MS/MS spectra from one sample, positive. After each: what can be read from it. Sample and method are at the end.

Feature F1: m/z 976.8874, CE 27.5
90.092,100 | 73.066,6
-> Fragments with one fitting formula: 90.092 C4H12NO+, 73.066 C4H9O+. Formula: undetermined. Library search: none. Observed at 1358 s.

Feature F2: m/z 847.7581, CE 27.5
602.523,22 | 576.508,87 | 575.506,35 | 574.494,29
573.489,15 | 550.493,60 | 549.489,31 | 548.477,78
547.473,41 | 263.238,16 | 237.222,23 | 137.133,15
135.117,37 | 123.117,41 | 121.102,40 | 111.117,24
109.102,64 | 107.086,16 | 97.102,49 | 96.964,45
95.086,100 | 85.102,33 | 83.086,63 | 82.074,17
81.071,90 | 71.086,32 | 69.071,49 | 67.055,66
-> Ion formula probably C53H100NO6+. Observed at 1359 s.

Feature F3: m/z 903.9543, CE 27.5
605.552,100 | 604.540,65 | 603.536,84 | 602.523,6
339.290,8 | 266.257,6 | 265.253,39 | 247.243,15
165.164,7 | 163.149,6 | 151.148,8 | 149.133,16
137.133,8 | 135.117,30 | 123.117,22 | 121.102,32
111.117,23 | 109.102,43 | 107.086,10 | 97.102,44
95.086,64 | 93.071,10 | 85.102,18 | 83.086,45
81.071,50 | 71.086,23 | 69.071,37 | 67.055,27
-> Fragments with one fitting formula: 165.164 C12H21+, 163.149 C12H19+, 151.148 C11H19+, 137.133 C10H17+, 111.117 C8H15+, 109.102 C8H13+, 107.086 C8H11+, 97.102 C7H13+, 95.086 C7H11+, 93.071 C7H9+, 85.102 C6H13+, 83.086 C6H11+, 81.071 C6H9+, 71.086 C5H11+, 69.071 C5H9+, 67.055 C5H7+. Formula: undetermined. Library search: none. The spectrum may be mixed. Observed at 1361 s.

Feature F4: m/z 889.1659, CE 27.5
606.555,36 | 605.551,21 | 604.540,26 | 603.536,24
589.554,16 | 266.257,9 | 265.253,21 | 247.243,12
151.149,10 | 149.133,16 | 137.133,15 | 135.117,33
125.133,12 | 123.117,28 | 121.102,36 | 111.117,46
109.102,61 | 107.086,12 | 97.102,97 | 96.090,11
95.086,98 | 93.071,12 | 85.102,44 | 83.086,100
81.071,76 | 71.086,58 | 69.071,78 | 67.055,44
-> Fragments with one fitting formula: 151.149 C11H19+, 137.133 C10H17+, 125.133 C9H17+, 111.117 C8H15+, 109.102 C8H13+, 107.086 C8H11+, 97.102 C7H13+, 95.086 C7H11+, 93.071 C7H9+, 85.102 C6H13+, 83.086 C6H11+, 81.071 C6H9+, 71.086 C5H11+, 69.071 C5H9+, 67.055 C5H7+. Formula: undetermined. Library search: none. The spectrum may be mixed. Observed at 1361 s.

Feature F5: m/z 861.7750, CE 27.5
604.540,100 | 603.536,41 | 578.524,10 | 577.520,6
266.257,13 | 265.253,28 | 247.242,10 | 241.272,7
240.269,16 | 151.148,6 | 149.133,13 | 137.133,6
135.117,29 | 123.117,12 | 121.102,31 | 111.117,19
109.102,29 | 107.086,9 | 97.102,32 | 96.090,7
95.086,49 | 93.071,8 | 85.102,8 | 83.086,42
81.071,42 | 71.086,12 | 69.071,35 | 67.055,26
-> Fragments with one fitting formula: 151.148 C11H19+, 137.133 C10H17+, 111.117 C8H15+, 109.102 C8H13+, 107.086 C8H11+, 97.102 C7H13+, 95.086 C7H11+, 93.071 C7H9+, 85.102 C6H13+, 83.086 C6H11+, 81.071 C6H9+, 71.086 C5H11+, 69.071 C5H9+, 67.055 C5H7+. Formula: undetermined. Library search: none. The spectrum may be mixed. Observed at 1361 s.

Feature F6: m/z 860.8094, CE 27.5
603.536,100 <C39H71O4+> | 577.521,11 <C37H69O4+> | 575.505,7 <C37H67O4+> | 265.253,27 <C18H33O+>
247.243,11 <C18H31+> | 240.269,16 <C16H34N+> | 165.164,4 <C12H21+> | 163.148,4 <C12H19+>
153.128,4 <C10H17O+> | 151.148,5 <C11H19+> | 149.133,11 | 137.133,5 <C10H17+>
135.117,25 | 123.117,10 | 121.102,25 | 111.117,15 <C8H15+>
109.102,24 <C8H13+> | 107.086,7 <C8H11+> | 97.102,25 <C7H13+> | 95.086,41 <C7H11+>
93.071,8 <C7H9+> | 85.102,6 <C6H13+> | 83.086,33 <C6H11+> | 81.071,31 <C6H9+>
71.086,8 <C5H11+> | 69.071,26 <C5H9+> | 67.060,4 | 67.055,18 <C5H7+>
-> Ion C55H106NO5+, likely [M+NH4]+ of C55H102O5; structure open. Confidence 0.82. Observed at 1363 s.

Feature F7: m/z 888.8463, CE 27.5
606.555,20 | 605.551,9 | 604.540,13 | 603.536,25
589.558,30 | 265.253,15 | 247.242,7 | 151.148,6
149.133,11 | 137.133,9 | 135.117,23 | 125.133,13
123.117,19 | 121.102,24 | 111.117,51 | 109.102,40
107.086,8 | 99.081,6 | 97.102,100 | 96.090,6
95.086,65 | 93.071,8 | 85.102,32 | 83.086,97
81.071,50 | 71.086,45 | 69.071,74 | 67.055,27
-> Fragments with one fitting formula: 151.148 C11H19+, 137.133 C10H17+, 125.133 C9H17+, 111.117 C8H15+, 109.102 C8H13+, 107.086 C8H11+, 99.081 C6H11O+, 97.102 C7H13+, 95.086 C7H11+, 93.071 C7H9+, 85.102 C6H13+, 83.086 C6H11+, 81.071 C6H9+, 71.086 C5H11+, 69.071 C5H9+, 67.055 C5H7+. Formula: undetermined. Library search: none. Observed at 1364 s.

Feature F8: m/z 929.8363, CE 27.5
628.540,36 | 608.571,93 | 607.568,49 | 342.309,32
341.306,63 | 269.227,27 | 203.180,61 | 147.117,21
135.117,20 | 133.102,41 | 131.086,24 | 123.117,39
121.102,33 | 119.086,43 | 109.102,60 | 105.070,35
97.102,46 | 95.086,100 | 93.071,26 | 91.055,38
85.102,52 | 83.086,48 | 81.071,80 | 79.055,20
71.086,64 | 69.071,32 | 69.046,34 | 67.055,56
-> Ion formula probably C59H110NO6+. Observed at 1364 s.

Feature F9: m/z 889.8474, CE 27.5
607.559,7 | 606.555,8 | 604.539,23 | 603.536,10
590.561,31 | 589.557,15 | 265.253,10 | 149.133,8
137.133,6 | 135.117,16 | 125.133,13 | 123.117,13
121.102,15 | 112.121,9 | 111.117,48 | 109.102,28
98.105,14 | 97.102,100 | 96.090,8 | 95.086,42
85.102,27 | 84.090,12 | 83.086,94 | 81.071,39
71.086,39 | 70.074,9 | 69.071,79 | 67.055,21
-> Ion formula probably C57H110NO5+. The spectrum may be mixed. Observed at 1364 s.

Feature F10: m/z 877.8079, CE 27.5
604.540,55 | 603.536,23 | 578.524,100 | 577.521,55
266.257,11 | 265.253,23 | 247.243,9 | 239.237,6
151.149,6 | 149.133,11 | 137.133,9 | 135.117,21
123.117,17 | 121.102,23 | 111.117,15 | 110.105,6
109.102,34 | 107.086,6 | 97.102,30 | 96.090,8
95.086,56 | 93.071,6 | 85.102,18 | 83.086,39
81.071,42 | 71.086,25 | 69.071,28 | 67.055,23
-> The ion is C55H106NO6+. The selected precursor is its M+1 isotope peak. Confidence 0.98. Observed at 1365 s.

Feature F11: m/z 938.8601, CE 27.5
651.536,9 | 591.573,20 <C39H75O3+> | 313.254,9 <C22H33O+> | 201.164,7 <C15H21+>
173.133,5 <C13H17+> | 159.117,5 <C12H15+> | 145.102,6 <C11H13+> | 135.117,8
133.102,6 <C10H13+> | 131.086,6 <C10H11+> | 121.102,9 | 119.086,5 <C9H11+>
113.133,6 <C8H17+> | 109.102,9 <C8H13+> | 107.086,5 <C8H11+> | 105.070,5 <C8H9+>
99.117,12 <C7H15+> | 99.081,9 <C6H11O+> | 97.102,11 <C7H13+> | 95.086,16 <C7H11+>
93.071,7 <C7H9+> | 91.055,5 <C7H7+> | 85.102,78 <C6H13+> | 83.086,14 <C6H11+>
81.071,15 <C6H9+> | 71.086,100 <C5H11+> | 69.071,11 <C5H9+> | 67.055,10 <C5H7+>
-> Ion formula probably C61H112NO5+. This ion alone may not settle the call. Confidence 0.69. Observed at 1366 s.

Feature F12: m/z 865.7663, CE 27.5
865.764,77 <precursor> | 606.556,18 | 592.540,84 | 591.537,38
580.539,11 | 578.524,69 | 577.521,30 | 566.524,82
565.521,41 | 564.508,34 | 563.505,17 | 552.509,16
265.253,19 <C18H33O+> | 137.133,17 <C10H17+> | 135.117,24 | 123.117,35
121.102,24 | 111.117,23 <C8H15+> | 109.102,66 <C8H13+> | 97.102,51 <C7H13+>
96.090,13 | 95.086,100 <C7H11+> | 85.102,50 <C6H13+> | 83.086,63 <C6H11+>
81.071,69 <C6H9+> | 71.086,70 <C5H11+> | 69.071,41 <C5H9+> | 67.055,36 <C5H7+>
-> Ion formula probably C55H102NaO5+. This ion alone may not settle the call. Confidence 0.72. The spectrum may be mixed. Observed at 1367 s.

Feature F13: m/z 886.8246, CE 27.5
629.549,15 | 603.536,21 | 601.521,100 <C39H69O4+> | 580.534,6 <C36H70NO4+>
268.301,13 <C18H38N+> | 265.253,18 <C18H33O+> | 263.238,10 <C18H31O+> | 247.243,7 <C18H31+>
163.149,8 <C12H19+> | 149.133,11 | 137.133,9 <C10H17+> | 135.117,21
133.102,6 <C10H13+> | 123.117,18 | 121.102,25 | 111.117,13 <C8H15+>
109.102,29 <C8H13+> | 107.086,11 <C8H11+> | 97.102,23 <C7H13+> | 95.086,55 <C7H11+>
93.071,11 <C7H9+> | 85.102,21 <C6H13+> | 83.086,28 <C6H11+> | 81.071,53 <C6H9+>
79.055,6 <C6H7+> | 71.086,26 <C5H11+> | 69.071,23 <C5H9+> | 67.055,32 <C5H7+>
-> Ion C57H108NO5+, likely [M+NH4]+ of C57H104O5; structure open. Confidence 0.74. Observed at 1368 s.

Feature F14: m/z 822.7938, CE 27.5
577.520,50 | 551.505,15 <C35H67O4+> | 549.489,92 | 523.510,8 <C34H67O3+>
523.474,70 <C33H63O4+> | 265.253,14 <C18H33O+> | 239.238,11 <C16H31O+> | 211.206,11 <C14H27O+>
149.133,7 | 137.133,12 <C10H17+> | 135.117,16 | 123.117,22
121.102,15 | 111.117,19 <C8H15+> | 109.102,39 <C8H13+> | 99.117,9 <C7H15+>
99.081,7 <C6H11O+> | 97.102,37 <C7H13+> | 96.963,8 | 95.086,62 <C7H11+>
85.102,72 <C6H13+> | 83.086,44 <C6H11+> | 81.071,48 <C6H9+> | 71.086,100 <C5H11+>
69.071,28 <C5H9+> | 67.055,19 <C5H7+> | 57.071,84 <C4H9+> | 57.034,15 <C3H5O+>
-> Ion formula probably C52H104NO5+. The spectrum may be mixed. Observed at 1370 s.

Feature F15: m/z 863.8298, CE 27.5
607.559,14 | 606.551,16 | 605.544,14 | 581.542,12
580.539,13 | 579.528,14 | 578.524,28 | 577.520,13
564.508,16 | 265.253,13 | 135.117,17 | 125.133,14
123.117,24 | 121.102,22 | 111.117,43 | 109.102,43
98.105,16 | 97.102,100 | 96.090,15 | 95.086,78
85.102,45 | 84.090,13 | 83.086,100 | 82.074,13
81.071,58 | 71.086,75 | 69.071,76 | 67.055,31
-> Ion formula probably C55H108NO5+. Observed at 1371 s.

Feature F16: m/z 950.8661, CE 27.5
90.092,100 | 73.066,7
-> Fragments with one fitting formula: 90.092 C4H12NO+, 73.066 C4H9O+. Formula: undetermined. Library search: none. Observed at 1372 s.

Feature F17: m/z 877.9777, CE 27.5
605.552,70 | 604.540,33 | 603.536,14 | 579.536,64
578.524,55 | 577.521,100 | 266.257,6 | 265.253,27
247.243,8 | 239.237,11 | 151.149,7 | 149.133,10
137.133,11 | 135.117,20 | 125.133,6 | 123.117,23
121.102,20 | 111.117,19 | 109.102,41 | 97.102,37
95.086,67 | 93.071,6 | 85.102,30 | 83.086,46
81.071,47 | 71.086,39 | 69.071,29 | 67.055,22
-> Fragments with one fitting formula: 151.149 C11H19+, 137.133 C10H17+, 125.133 C9H17+, 111.117 C8H15+, 109.102 C8H13+, 97.102 C7H13+, 95.086 C7H11+, 93.071 C7H9+, 85.102 C6H13+, 83.086 C6H11+, 81.071 C6H9+, 71.086 C5H11+, 69.071 C5H9+, 67.055 C5H7+. Formula: undetermined. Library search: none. The spectrum may be mixed. Observed at 1374 s.

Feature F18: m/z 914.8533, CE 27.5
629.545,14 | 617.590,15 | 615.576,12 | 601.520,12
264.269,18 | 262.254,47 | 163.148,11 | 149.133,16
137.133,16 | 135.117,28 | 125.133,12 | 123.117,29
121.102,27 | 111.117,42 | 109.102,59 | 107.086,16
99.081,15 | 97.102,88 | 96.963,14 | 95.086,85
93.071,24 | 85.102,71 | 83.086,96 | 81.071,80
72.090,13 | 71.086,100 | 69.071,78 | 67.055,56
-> Fragments with one fitting formula: 163.148 C12H19+, 137.133 C10H17+, 125.133 C9H17+, 111.117 C8H15+, 109.102 C8H13+, 107.086 C8H11+, 99.081 C6H11O+, 97.102 C7H13+, 95.086 C7H11+, 93.071 C7H9+, 85.102 C6H13+, 83.086 C6H11+, 81.071 C6H9+, 71.086 C5H11+, 69.071 C5H9+, 67.055 C5H7+. Formula: undetermined. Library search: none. Observed at 1378 s.

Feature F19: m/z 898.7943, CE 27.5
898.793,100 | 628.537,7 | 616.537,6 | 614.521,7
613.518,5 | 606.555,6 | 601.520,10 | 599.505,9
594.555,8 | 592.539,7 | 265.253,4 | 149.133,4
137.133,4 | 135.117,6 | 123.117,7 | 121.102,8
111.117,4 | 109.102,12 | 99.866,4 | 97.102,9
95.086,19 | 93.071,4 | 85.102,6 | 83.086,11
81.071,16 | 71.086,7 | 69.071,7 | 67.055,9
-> Ion formula probably C56H106NaO6+. Observed at 1378 s.

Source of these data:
Organism: Homo sapiens
MS platform: Thermo Q Exactive Orbitrap
Sample metadata: clinical group: healthy; material: adipose tissue; extract: hexane phase (neutral lipids); chromatography: Reversed phase; Thermo Accucore C18 (150 x 2.1mm,2.6um); sample source: Gluteal WAT; extraction phase: HEX
Dataset: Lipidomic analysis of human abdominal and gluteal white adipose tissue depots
